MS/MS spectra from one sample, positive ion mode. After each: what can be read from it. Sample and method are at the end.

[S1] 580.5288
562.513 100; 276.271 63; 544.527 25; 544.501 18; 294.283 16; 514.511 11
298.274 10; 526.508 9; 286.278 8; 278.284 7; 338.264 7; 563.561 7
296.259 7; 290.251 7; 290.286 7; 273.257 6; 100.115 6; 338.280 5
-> Best ion formula, uncertain: C36H70NO4+. This scan alone may not settle the call. tR 11.1 min.
Peak assignments: 562.513 = C36H68NO3+ (loss of H2O) | 298.274 = C18H36NO2+ | 296.259 = C18H34NO2+ | 290.286 = C20H36N+ | 278.284 = C19H36N+ | 276.271 = C19H34N+ | 273.257 = C20H33+

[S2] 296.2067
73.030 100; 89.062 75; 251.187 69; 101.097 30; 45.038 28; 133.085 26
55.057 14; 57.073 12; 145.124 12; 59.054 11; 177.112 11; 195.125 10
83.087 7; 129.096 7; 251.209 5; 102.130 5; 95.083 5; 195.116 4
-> Fragments with one fitting formula: 83.087 C6H11+, 73.030 C3H5O2+. Formula: undetermined. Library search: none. tR 11.0 min.

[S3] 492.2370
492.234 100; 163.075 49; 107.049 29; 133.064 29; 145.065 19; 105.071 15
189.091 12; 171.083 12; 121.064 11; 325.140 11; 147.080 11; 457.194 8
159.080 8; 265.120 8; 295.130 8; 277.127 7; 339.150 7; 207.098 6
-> C29H34NO6+; most likely C29H30O6 as [M+NH4]+. No structure assigned. tR 11.0 min.
Peak assignments: 492.234 = C29H34NO6+ (precursor) | 325.140 = C20H21O4+ | 295.130 = C19H19O3+ | 265.120 = C18H17O2+ | 189.091 = C12H13O2+ | 163.075 = C10H11O2+ | 159.080 = C11H11O+ | 147.080 = C10H11O+ | 145.065 = C10H9O+ | 133.064 = C9H9O+ | 121.064 = C8H9O+ | 107.049 = C7H7O+ | 105.071 = C8H9+
Structure candidates for C29H30O6 [M+NH4]+, most likely first: c1ccc(OCC2CO2)c(Cc2cccc(Cc3ccccc3OCC3CO3)c2OCC2CO2)c1: 0.09 | CC(c1ccc(OCC2CO2)cc1)(c1ccc(OCC2CO2)cc1)c1ccc(OCC2CO2)cc1: 0.06 | c1cc(OCC2CO2)ccc1Cc1ccc(Cc2ccc(OCC3CO3)cc2)c(OCC2CO2)c1: 0.04 | something else: 0.81

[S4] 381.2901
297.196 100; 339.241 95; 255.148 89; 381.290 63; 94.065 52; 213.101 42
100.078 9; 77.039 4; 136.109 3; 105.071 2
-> Tentatively 1,3-bis[2,6-di(propan-2-yl)phenyl]urea, CC(C)c1cccc(C(C)C)c1NC(=O)Nc1c(C(C)C)cccc1C(C)C or a related isomer (C25H36N2O, [M+H]+). tR 11.0 min.
Peak assignments: 381.290 = C25H37N2O+ (precursor) | 339.241 = C22H31N2O+ (loss of C3H6) | 297.196 = C19H25N2O+ (loss of C6H12) | 255.148 = C16H19N2O+ | 213.101 = C13H13N2O+ | 94.065 = C6H8N+
Structure candidates for C25H36N2O [M+H]+, most likely first: 1,3-bis[2,6-di(propan-2-yl)phenyl]urea, CC(C)c1cccc(C(C)C)c1NC(=O)Nc1c(C(C)C)cccc1C(C)C: 0.37 | something else: 0.63

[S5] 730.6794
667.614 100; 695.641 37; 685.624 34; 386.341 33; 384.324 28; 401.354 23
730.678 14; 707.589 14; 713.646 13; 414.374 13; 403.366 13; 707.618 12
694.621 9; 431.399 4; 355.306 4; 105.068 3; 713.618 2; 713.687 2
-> Precursor loses H2O + NH3 to 695.641, C2H7N to 685.624. Formula: undetermined. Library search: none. tR 11.1 min.

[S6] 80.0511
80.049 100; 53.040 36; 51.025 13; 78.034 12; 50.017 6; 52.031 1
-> Ion formula C5H6N+; adduct and structure open. tR 11.0 min.

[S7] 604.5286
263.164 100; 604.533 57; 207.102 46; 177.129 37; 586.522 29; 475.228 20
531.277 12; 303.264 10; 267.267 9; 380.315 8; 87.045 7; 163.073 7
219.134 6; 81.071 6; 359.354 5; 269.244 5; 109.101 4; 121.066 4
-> Best ion formula, uncertain: C38H70NO4+. tR 11.1 min.
Peak assignments: 604.533 = C38H70NO4+ (precursor) | 586.522 = C38H68NO3+ (loss of H2O) | 380.315 = C23H42NO3+ | 269.244 = C17H33O2+ | 267.267 = C18H35O+ | 263.164 = C16H23O3+ | 207.102 = C12H15O3+ | 177.129 = C12H17O+ | 109.101 = C8H13+ | 87.045 = C4H7O2+ | 81.071 = C6H9+

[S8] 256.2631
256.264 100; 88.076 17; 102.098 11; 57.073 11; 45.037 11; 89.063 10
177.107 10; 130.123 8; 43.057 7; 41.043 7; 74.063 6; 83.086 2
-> C16H34NO+; most likely C16H33NO as [M+H]+. No structure assigned. tR 11.0 min.

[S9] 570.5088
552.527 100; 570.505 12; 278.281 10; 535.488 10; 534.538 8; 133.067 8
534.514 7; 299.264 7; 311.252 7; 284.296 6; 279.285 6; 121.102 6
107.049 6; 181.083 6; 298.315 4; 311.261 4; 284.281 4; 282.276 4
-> Best ion formula, uncertain: C34H68NO5+. Some main peaks are unassigned, so the spectrum may be mixed. tR 11.2 min.

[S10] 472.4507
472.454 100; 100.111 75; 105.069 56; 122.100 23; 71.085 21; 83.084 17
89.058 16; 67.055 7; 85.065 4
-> [M+H]+ of C32H57NO; probably N-(2-phenylethyl) tetracosanamide, CCCCCCCCCCCCCCCCCCCCCCCC(=O)NCCc1ccccc1 or a near isomer. Class: Fatty Acyls. tR 11.2 min.
Peak assignments: 472.454 = C32H58NO+ (precursor) | 105.069 = C8H9+ | 100.111 = C6H14N+ | 85.065 = C5H9O+ | 71.085 = C5H11+ | 67.055 = C5H7+
Structure candidates for C32H57NO [M+H]+, most likely first: N-(2-phenylethyl) tetracosanamide, CCCCCCCCCCCCCCCCCCCCCCCC(=O)NCCc1ccccc1: 0.79 | something else: 0.21

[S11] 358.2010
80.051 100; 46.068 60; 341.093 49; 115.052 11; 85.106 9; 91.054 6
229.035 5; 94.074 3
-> Best ion formula, uncertain: C21H28NO4+. tR 11.0 min.

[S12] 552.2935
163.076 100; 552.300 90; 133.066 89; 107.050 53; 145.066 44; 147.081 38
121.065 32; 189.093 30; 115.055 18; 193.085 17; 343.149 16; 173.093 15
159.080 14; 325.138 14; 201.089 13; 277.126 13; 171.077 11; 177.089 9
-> Best ion formula, uncertain: C32H42NO7+. This scan alone may not settle the call. tR 11.1 min.
Peak assignments: 552.300 = C32H42NO7+ (precursor) | 277.126 = C12H21O7+ | 201.089 = C13H13O2+ | 193.085 = C11H13O3+ | 177.089 = C11H13O2+ | 163.076 = C10H11O2+ | 159.080 = C11H11O+ | 147.081 = C10H11O+ | 145.066 = C10H9O+ | 133.066 = C9H9O+ | 121.065 = C8H9O+ | 115.055 = C9H7+ | 107.050 = C7H7O+

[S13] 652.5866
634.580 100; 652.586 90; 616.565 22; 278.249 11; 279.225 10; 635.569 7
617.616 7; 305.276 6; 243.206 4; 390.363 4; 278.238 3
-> Probably Cer 40:2;O4, C40H77NO5, as [M+H]+. tR 11.1 min.
Peak assignments: 652.586 = C40H78NO5+ (precursor) | 634.580 = C40H76NO4+ (loss of H2O) | 616.565 = C40H74NO3+ (loss of 2 H2O) | 278.249 = C18H32NO+

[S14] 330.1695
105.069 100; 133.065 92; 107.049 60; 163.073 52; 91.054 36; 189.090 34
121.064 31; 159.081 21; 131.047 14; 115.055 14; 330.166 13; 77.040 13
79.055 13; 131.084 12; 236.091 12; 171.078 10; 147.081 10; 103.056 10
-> Tentatively c1cc(OCC2CO2)ccc1Cc1ccc(OCC2CO2)cc1 or a related isomer (C19H20O4, [M+NH4]+). Class: Benzene and substituted derivatives. tR 11.0 min.
Peak assignments: 330.166 = C19H24NO4+ (precursor) | 236.091 = C12H14NO4+ (loss of C7H10) | 189.090 = C12H13O2+ | 159.081 = C11H11O+ | 147.081 = C10H11O+ | 133.065 = C9H9O+ | 131.084 = C10H11+ | 131.047 = C9H7O+ | 121.064 = C8H9O+ | 115.055 = C9H7+ | 107.049 = C7H7O+ | 105.069 = C8H9+ | 103.056 = C8H7+ | 91.054 = C7H7+ | 79.055 = C6H7+ | 77.040 = C6H5+
Structure candidates for C19H20O4 [M+NH4]+, most likely first: c1cc(OCC2CO2)ccc1Cc1ccc(OCC2CO2)cc1: 0.30 | c1ccc(OCC2CO2)c(Cc2ccccc2OCC2CO2)c1: 0.12 | c1ccc(OCC2CO2)c(Cc2ccc(OCC3CO3)cc2)c1: 0.07 | something else: 0.51

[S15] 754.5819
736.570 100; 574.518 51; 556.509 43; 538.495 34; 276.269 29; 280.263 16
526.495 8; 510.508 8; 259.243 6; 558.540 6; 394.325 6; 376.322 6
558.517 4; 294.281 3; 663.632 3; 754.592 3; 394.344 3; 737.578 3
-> Probably HexCer 37:3;O3, C43H79NO9, as [M+H]+. This scan alone may not settle the call. tR 11.0 min.
Peak assignments: 736.570 = C43H78NO8+ (loss of H2O) | 574.518 = C37H68NO3+ | 558.540 = C34H72NO4+ | 556.509 = C37H66NO2+ | 526.495 = C36H64NO+ | 510.508 = C36H64N+ | 376.322 = C24H42NO2+ | 280.263 = C18H34NO+ | 276.269 = C19H34N+ | 259.243 = C19H31+

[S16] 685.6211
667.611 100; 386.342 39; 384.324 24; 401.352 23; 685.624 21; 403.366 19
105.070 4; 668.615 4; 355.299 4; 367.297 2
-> C44H81N2O3+; most likely C44H80N2O3 as [M+H]+. No structure assigned. tR 11.1 min.
Peak assignments: 685.624 = C44H81N2O3+ (precursor) | 667.611 = C44H79N2O2+ (loss of H2O) | 403.366 = C26H47N2O+ | 401.352 = C26H45N2O+ | 386.342 = C26H44NO+ | 384.324 = C26H42NO+ | 105.070 = C8H9+
Structure candidates for C44H80N2O3 [M+H]+, most likely first: CCCCCCCCCCCCCCCCCC(=O)NCc1cccc(CNC(=O)CCCCCCCCCCC(O)CCCCCC)c1: 0.23 | CCCCCCCCCCCCCCCCCC(=O)NCc1cccc(CNC(=O)CCCCCCCCCCCCCCCCCO)c1 (in silico): 0.03 | something else: 0.74

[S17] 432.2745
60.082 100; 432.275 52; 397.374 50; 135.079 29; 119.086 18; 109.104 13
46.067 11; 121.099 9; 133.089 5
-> Best ion formula, uncertain: C25H38NO5+. Another ion of the same compound would help confirm this. tR 11.1 min.
Peak assignments: 432.275 = C25H38NO5+ (precursor) | 135.079 = C9H11O+ | 121.099 = C9H13+ | 119.086 = C9H11+ | 60.082 = C3H10N+

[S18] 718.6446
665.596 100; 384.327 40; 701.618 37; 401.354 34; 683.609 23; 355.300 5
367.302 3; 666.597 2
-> C44H84N3O4+; most likely C44H80N2O4 as [M+NH4]+. No structure assigned. tR 11.0 min.
Peak assignments: 701.618 = C44H81N2O4+ (loss of NH3) | 683.609 = C44H79N2O3+ (loss of H2O + NH3) | 665.596 = C44H77N2O2+ (loss of 2 H2O + NH3) | 401.354 = C26H45N2O+ | 384.327 = C26H42NO+ | 355.300 = C25H39O+
Structure candidates for C44H80N2O4 [M+NH4]+, most likely first: CCCCCCC(O)CCCCCCCCCCC(=O)NCc1cccc(CNC(=O)CCCCCCCCCCC(O)CCCCCC)c1: 0.30 | CCCCCCC(O)CCCCCCCCCCC(=O)NCc1ccc(CNC(=O)CCCCCCCCCCC(O)CCCCCC)cc1: 0.08 | something else: 0.62

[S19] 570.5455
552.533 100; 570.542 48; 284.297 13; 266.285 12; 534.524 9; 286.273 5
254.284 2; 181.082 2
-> A weak lead: Cer 35:0;O3, C35H71NO4, [M+H]+. tR 11.0 min.
Peak assignments: 570.542 = C35H72NO4+ (precursor) | 552.533 = C35H70NO3+ (loss of H2O) | 534.524 = C35H68NO2+ (loss of 2 H2O) | 286.273 = C17H36NO2+ | 284.297 = C18H38NO+ | 266.285 = C18H36N+

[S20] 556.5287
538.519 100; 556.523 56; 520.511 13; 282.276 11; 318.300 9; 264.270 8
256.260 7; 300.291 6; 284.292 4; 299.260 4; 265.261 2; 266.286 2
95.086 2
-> Probably Cer 34:0;O3, C34H69NO4, as [M+H]+. tR 11.0 min.
Peak assignments: 556.523 = C34H70NO4+ (precursor) | 538.519 = C34H68NO3+ (loss of H2O) | 520.511 = C34H66NO2+ (loss of 2 H2O) | 318.300 = C18H40NO3+ | 300.291 = C18H38NO2+ | 284.292 = C18H38NO+ | 282.276 = C18H36NO+ | 264.270 = C18H34N+

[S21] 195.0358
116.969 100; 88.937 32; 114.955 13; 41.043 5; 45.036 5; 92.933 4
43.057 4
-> Reads as inorganic or metal-containing ion. tR 11.1 min.

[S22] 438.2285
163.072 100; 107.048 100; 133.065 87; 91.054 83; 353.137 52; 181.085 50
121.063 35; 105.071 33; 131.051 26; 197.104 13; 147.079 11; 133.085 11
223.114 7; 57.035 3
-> Best ion formula, uncertain: C26H32NO5+. tR 11.1 min.
Peak assignments: 353.137 = C21H21O5+ (loss of C5H11N) | 181.085 = C10H13O3+ | 147.079 = C10H11O+ | 133.065 = C9H9O+ | 121.063 = C8H9O+ | 107.048 = C7H7O+ | 105.071 = C8H9+ | 91.054 = C7H7+

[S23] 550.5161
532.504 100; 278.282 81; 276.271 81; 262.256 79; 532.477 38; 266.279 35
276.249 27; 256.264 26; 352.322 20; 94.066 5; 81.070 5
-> C35H68NO3+; most likely C35H67NO3 as [M+H]+. No structure assigned. tR 11.1 min.
Peak assignments: 532.504 = C35H66NO2+ (loss of H2O) | 352.322 = C22H42NO2+ | 278.282 = C19H36N+ | 276.271 = C19H34N+ | 256.264 = C16H34NO+ | 94.066 = C6H8N+ | 81.070 = C6H9+

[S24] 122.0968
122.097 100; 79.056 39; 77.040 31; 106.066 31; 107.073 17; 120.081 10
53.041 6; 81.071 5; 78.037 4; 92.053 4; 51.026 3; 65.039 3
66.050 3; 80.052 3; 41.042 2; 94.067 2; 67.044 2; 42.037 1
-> C8H12N+; most likely C8H11N as [M+H]+. No structure assigned. This scan alone may not settle the call. tR 11.0 min.
Peak assignments: 122.097 = C8H12N+ (precursor) | 106.066 = C7H8N+ (loss of CH4) | 81.071 = C6H9+ (loss of C2H3N) | 79.056 = C6H7+ (loss of C2H5N) | 65.039 = C5H5+ (loss of C3H7N)
Structure candidates for C8H11N [M+H]+, most likely first: 2,4,6-Trimethylpyridine, Cc1cc(C)nc(C)c1: 0.17 | 3,5-Xylidine, Cc1cc(C)cc(N)c1: 0.03 | 2,3-Xylidine, Cc1cccc(N)c1C: 0.03 | 2,4-Dimethylaniline, Cc1ccc(N)c(C)c1: 0.03 | something else: 0.74

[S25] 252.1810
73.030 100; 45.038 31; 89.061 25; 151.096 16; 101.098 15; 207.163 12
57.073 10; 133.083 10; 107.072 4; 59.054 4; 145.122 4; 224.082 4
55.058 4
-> Ion formula C11H26NO5+; adduct and structure open. Another ion of the same compound would help confirm this. Some main peaks are unassigned, so the spectrum may be mixed. tR 11.0 min.

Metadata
Source given for the study: unidentified soil organisms
Mass spectrometer: TripleTOF 5600
Study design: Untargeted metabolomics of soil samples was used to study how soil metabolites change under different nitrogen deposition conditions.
Method: positive mode, TripleTOF 5600
Material: soil
Dataset: Nitrogen deposition soil samples
Tags: untargeted soil metabolomics
Repository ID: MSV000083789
